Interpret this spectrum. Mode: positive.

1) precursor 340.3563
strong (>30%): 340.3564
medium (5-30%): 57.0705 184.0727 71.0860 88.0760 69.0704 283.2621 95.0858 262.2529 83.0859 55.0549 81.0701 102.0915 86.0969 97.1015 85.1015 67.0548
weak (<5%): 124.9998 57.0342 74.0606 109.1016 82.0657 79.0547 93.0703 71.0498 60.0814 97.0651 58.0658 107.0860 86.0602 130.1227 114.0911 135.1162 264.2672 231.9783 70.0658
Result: Small ions: 109.1016 C8H13+, 97.1015 C7H13+, 95.0858 C7H11+, 93.0703 C7H9+, 88.0760 C4H10NO+, 86.0969 C5H12N+, 85.1015 C6H13+, 83.0859 C6H11+, 82.0657 C5H8N+, 81.0701 C6H9+, 79.0547 C6H7+, 74.0606 C3H8NO+, 71.0860 C5H11+, 71.0498 C4H7O+, 69.0704 C5H9+, 67.0548 C5H7+, 60.0814 C3H10N+, 57.0705 C4H9+, 57.0342 C3H5O+, 55.0549 C4H7+. No confident formula. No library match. tR 224 s.

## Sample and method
Species: Mus musculus
Instrument: Q Exactive Plus
Study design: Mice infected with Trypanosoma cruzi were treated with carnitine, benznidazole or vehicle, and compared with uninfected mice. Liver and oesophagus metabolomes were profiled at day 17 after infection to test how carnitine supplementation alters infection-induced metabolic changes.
Strain: C3H/HeJ
Material: liver
Time: 17 days after infection
Health: acute Chagas disease
Method: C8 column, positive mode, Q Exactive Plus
Treatment: infected, vehicle (water)
Dataset: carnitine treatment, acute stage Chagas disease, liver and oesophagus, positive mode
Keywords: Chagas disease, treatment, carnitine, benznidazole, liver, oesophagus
